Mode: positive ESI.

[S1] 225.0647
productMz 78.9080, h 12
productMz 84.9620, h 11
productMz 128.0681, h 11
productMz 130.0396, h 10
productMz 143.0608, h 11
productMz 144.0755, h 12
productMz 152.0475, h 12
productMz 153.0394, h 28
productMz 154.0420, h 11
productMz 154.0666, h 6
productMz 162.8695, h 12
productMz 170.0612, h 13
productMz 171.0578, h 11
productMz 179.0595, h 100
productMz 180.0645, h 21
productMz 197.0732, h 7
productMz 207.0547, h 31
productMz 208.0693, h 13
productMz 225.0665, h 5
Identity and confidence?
[M+H]+ of C13H8N2O2; probably phenazine-1-carboxylic acid, O=C(O)c1cccc2nc3ccccc3nc12 or a near isomer. Retention time: 6.2 min.

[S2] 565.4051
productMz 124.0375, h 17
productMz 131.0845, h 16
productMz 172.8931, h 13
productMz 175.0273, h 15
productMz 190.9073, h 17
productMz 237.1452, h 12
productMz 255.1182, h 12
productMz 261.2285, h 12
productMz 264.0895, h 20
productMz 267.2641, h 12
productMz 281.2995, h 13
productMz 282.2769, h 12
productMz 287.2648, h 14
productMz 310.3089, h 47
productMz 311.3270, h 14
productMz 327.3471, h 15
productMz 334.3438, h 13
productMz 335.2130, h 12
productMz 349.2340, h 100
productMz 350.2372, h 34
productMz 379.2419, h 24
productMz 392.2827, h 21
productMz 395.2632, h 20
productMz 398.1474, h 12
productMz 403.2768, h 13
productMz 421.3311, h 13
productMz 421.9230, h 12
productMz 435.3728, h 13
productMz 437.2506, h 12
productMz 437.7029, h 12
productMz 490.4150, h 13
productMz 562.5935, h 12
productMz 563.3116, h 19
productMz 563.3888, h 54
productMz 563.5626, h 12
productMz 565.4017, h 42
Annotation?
Best ion formula, uncertain: C40H53O2+. The call may need more than this one scan. Much of the strong signal is not assigned to this ion. Retention time: 10.1 min.

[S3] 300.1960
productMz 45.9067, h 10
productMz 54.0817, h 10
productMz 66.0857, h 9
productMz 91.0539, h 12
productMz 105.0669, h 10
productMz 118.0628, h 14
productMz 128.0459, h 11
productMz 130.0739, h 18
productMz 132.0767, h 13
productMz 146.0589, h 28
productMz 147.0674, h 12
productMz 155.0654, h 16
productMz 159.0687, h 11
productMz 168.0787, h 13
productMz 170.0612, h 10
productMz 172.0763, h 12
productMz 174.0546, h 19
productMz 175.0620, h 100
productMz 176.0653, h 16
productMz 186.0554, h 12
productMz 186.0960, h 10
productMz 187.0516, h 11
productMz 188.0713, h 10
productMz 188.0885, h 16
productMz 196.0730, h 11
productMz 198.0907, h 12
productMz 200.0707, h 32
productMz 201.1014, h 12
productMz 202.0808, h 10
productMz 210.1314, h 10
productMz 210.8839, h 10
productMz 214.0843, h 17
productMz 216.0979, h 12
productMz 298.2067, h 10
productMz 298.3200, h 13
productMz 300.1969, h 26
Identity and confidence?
Best ion formula, uncertain: C19H26NO2+. (p = 0.88). Retention time: 10.4 min.
Fragment ions: 300.1969 = precursor; 214.0843 = C13H12NO2+ (loss of C6H14); 200.0707 = C12H10NO2+; 198.0907 = C13H12NO+; 188.0713 = C11H10NO2+; 186.0554 = C11H8NO2+; 174.0546 = C10H8NO2+; 172.0763 = C11H10NO+; 146.0589 = C9H8NO+; 91.0539 = C7H7+
Ranked candidates for C19H25NO2 [M+H]+: 15% 1-hydroxy-3-methyl-2-[(E)-non-2-enyl]quinolin-4-one, CCCCCCC=CCc1c(C)c(=O)c2ccccc2n1O; 3% 1-hydroxy-3-methyl-2-[(E)-non-1-enyl]quinolin-4-one, CCCCCCCC=Cc1c(C)c(=O)c2ccccc2n1O; 82% none of these

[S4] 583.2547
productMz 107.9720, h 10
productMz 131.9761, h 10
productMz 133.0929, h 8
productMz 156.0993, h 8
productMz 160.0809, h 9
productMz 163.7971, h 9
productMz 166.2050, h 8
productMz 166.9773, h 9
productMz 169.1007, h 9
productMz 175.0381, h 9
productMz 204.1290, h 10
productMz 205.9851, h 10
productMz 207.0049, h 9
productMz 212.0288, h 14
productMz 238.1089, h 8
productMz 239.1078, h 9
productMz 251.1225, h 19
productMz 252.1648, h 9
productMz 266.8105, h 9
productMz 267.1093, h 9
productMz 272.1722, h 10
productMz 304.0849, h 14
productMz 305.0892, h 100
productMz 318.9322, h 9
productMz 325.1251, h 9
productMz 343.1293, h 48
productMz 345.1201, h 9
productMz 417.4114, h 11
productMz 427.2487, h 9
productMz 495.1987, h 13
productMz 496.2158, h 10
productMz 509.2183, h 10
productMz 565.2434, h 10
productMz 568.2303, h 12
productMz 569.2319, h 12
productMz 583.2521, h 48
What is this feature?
Best ion formula, uncertain: C33H35N4O6+. (p = 0.55). Retention time: 5.7 min.
Fragment ions: 583.2521 = precursor; 565.2434 = C33H33N4O5+ (loss of H2O); 509.2183 = C30H29N4O4+ (loss of C3H6O2); 495.1987 = C29H27N4O4+ (loss of C4H8O2); 427.2487 = C27H31N4O+; 251.1225 = C9H19N2O6+; 239.1078 = C16H15O2+; 212.0288 = C7H6N3O5+; 175.0381 = C10H7O3+; 169.1007 = C13H13+

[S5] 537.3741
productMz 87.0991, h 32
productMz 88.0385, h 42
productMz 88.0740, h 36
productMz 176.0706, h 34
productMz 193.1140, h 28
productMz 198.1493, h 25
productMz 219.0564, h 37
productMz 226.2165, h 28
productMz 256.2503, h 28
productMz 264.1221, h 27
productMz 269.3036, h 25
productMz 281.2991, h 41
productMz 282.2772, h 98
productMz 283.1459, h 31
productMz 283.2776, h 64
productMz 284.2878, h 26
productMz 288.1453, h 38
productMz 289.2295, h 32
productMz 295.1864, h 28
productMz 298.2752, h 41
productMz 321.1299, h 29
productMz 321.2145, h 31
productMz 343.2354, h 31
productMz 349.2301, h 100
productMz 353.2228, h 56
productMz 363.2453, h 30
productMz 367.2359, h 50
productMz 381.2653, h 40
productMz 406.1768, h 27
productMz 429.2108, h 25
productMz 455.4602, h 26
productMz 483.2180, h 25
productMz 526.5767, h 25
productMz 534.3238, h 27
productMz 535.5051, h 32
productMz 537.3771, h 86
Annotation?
By mass alone: 88.0385 C3H6NO2+. No confident formula. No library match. Retention time: 9.6 min.

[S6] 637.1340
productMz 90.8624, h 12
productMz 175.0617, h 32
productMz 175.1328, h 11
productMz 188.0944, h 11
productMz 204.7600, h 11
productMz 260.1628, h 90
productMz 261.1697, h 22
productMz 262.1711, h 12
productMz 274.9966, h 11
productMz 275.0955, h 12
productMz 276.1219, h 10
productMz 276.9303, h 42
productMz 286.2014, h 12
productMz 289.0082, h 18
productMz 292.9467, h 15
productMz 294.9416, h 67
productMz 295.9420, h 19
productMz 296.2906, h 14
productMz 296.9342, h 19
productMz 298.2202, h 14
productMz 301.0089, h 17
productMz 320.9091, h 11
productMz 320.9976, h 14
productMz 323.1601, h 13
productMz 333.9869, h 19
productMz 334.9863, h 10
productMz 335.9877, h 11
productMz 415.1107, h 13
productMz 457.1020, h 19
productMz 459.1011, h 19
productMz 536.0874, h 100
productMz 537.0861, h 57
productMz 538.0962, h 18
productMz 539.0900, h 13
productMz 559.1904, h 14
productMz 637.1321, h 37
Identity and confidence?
Ranked ion formulas (unconfirmed): C20H31N4NaO16P+ (score 0.26, explains 93%). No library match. Retention time: 6.5 min.

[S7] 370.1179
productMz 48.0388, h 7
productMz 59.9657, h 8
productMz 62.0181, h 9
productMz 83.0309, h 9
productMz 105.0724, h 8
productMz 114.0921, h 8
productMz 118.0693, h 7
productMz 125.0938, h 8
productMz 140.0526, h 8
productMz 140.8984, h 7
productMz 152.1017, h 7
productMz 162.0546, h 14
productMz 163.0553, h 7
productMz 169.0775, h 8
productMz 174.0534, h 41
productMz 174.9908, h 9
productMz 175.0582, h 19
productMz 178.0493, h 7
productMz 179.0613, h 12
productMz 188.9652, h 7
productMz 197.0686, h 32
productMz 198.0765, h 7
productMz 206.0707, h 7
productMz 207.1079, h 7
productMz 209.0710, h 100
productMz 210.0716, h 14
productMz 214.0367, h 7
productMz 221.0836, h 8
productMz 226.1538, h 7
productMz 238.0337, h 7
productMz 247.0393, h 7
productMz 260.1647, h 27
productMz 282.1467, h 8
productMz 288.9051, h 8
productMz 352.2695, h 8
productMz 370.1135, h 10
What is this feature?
By mass alone: 114.0921 C6H12NO+. No confident formula. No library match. Retention time: 5.9 min.

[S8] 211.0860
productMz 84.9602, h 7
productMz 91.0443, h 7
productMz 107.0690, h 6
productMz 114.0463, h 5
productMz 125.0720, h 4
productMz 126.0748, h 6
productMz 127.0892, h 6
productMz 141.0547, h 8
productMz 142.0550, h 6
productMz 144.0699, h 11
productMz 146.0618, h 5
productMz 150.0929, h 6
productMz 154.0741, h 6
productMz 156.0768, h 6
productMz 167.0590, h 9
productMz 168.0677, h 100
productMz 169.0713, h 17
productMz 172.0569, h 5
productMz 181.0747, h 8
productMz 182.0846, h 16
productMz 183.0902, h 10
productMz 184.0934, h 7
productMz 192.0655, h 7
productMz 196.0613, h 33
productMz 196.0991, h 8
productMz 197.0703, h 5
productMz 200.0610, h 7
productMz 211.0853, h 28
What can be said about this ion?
Best ion formula, uncertain: C13H11N2O+. The call may need more than this one scan. (p = 0.65). Retention time: 0.8 min.
Fragment ions: 211.0853 = precursor; 197.0703 = C12H9N2O+ (loss of CH2); 183.0902 = C12H11N2+ (loss of CO); 181.0747 = C12H9N2+ (loss of CH2O); 167.0590 = C11H7N2+ (loss of C2H4O)
Ranked candidates for C13H10N2O [M+H]+: 49% Pyocyanin, C[n+]1c2ccccc2nc2c([O-])cccc21; 51% none of these

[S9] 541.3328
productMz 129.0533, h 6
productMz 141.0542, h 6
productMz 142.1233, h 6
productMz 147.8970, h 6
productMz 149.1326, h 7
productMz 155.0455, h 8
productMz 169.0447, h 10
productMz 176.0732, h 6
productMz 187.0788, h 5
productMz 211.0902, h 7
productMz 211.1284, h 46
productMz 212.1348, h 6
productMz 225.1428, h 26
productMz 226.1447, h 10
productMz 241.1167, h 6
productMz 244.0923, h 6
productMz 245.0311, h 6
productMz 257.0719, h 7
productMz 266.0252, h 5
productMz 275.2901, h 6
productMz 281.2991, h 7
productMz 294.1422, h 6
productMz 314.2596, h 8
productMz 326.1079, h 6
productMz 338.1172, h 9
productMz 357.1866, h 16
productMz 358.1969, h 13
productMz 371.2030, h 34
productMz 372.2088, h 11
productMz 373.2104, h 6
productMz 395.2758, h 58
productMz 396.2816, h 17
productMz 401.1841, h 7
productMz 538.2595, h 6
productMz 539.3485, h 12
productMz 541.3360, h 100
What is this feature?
Best ion formula, uncertain: C27H50NaO9+. A better scan would help confirm this. (p = 0.78). Retention time: 7.7 min.
Fragment ions: 541.3360 = precursor; 395.2758 = C21H40NaO5+; 211.1284 = C10H20NaO3+; 149.1326 = C11H17+; 141.0542 = C7H9O3+; 129.0533 = C6H9O3+
Ranked candidates for C27H50O9 [M+Na]+: 6% CCCCCCCC(COC1OC(C)C(O)C(O)C1O)CC(=O)OC(CCCCCCC)CC(=O)O; 4% CCCCCCCCC(CC(=O)OC(CCCCCCC)CC(=O)O)OC1OC(C)C(O)C(O)C1O; 3% CCCCCCCC(CC(=O)OC(CCCCCCC)CC(=O)O)OCC1OC(C)C(O)C(O)C1O; 87% none of these

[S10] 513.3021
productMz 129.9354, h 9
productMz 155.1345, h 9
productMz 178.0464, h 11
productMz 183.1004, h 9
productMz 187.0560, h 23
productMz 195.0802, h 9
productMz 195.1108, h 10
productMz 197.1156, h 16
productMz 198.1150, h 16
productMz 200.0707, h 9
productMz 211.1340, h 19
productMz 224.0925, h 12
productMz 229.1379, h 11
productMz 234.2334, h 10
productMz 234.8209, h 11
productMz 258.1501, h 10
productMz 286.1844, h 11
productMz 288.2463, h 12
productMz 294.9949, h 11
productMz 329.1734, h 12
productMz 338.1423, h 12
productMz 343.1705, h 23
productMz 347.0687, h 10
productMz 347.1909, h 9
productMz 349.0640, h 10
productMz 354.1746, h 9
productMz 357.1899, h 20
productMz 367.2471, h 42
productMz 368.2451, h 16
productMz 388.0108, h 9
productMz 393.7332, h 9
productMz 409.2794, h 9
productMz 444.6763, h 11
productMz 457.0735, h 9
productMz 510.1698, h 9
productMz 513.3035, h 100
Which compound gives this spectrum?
Best ion formula, uncertain: C25H46NaO9+. This ion alone may not settle the call. Retention time: 7.0 min.

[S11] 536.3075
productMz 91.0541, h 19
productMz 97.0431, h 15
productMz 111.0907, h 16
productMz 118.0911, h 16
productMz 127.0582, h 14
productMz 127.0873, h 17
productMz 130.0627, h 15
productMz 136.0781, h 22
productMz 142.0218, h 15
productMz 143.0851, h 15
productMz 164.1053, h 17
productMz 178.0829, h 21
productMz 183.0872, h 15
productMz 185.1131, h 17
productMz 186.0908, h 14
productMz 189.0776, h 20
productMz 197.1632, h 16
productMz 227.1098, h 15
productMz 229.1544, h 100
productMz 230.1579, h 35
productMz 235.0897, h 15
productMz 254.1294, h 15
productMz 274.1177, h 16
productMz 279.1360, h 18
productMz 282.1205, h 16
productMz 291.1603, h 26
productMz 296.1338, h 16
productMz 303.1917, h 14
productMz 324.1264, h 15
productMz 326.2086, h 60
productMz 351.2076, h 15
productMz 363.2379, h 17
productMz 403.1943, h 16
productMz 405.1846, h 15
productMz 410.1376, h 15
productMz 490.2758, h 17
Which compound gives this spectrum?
By mass alone: 143.0851 C11H11+, 127.0873 C6H11N2O+, 91.0541 C7H7+. No confident formula. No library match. Retention time: 4.3 min.

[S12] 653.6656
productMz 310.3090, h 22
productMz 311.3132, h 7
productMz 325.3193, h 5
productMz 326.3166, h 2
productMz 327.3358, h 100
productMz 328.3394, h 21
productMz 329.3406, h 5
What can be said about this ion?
Best ion formula, uncertain: C40H85N4O2+. (p = 0.83). Retention time: 6.7 min.
Fragment ions: 327.3358 = C20H43N2O+; 325.3193 = C20H41N2O+; 310.3090 = C20H40NO+

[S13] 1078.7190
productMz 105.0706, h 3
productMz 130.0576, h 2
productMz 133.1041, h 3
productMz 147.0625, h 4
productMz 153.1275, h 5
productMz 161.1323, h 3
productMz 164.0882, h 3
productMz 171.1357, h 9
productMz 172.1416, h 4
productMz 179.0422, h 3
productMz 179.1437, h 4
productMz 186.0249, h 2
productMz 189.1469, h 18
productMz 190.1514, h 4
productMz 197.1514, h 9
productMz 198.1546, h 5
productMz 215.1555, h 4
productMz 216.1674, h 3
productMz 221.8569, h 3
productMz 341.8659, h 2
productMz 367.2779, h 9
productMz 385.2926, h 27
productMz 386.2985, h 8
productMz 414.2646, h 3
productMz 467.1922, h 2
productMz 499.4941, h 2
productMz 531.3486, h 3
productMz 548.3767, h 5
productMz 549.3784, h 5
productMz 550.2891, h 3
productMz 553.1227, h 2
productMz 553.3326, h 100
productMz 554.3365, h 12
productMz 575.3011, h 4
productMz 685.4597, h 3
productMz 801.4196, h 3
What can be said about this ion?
Composition C56H104NO18+; not identified further. This ion alone may not settle the call. Much of the strong signal is not assigned to this ion. Retention time: 7.9 min.

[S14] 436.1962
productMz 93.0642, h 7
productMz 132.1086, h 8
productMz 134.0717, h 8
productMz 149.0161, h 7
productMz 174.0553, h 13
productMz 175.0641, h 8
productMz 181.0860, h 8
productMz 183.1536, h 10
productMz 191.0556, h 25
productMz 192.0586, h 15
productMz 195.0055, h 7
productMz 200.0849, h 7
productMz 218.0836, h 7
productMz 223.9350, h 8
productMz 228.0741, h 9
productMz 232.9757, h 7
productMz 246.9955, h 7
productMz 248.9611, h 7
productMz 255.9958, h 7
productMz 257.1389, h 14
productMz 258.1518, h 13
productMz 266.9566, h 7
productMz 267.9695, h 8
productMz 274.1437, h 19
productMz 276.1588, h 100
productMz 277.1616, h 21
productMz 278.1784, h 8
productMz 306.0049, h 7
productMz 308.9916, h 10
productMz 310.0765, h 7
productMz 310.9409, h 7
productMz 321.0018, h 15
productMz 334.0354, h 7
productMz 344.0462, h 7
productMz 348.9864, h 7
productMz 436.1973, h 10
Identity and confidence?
Best ion formula, uncertain: C22H30NO8+. (p = 0.80). Retention time: 5.1 min.
Fragment ions: 436.1973 = precursor; 276.1588 = C16H22NO3+; 274.1437 = C16H20NO3+; 257.1389 = C13H21O5+; 191.0556 = C7H11O6+; 181.0860 = C10H13O3+; 174.0553 = C10H8NO2+

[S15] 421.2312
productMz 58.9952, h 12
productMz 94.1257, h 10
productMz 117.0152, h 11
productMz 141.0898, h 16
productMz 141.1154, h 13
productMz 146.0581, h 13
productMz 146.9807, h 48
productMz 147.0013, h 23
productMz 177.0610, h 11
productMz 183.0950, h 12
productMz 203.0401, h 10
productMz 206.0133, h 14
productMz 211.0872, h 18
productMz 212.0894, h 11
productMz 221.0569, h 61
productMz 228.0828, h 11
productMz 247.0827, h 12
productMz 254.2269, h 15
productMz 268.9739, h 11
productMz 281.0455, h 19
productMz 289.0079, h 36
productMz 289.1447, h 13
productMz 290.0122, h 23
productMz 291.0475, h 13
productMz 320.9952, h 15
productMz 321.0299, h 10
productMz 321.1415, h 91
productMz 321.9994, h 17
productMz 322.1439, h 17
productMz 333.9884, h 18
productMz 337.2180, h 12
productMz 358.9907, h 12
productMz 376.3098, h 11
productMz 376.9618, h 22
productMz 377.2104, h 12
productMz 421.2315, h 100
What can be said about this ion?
[M+Na]+ of C18H39O7P; best candidate, uncertain: Tri(butoxyethyl)phosphate, CCCCOCCOP(=O)(OCCOCCCC)OCCOCCCC. Retention time: 7.1 min.

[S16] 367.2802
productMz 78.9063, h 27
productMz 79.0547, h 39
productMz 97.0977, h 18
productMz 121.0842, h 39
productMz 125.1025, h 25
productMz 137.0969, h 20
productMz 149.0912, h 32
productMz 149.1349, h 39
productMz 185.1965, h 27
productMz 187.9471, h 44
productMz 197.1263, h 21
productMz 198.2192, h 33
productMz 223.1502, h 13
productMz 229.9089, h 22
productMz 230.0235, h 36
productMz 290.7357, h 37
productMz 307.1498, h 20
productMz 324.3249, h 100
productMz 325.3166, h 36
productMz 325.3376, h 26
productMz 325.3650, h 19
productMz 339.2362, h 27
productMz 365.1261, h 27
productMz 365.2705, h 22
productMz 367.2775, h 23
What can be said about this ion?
By mass alone: 137.0969 C9H13O+, 121.0842 C5H13O3+, 79.0547 C6H7+. No confident formula. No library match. Retention time: 9.0 min.

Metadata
Sample origin: Pseudomonas aeruginosa
MS platform: maXis
Preparation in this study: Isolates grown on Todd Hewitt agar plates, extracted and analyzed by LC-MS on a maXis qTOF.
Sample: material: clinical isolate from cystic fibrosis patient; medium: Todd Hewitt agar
Dataset: CF Strains Todd Hewitt Agar
Tags: Cystic fibrosis, bacterial isolates
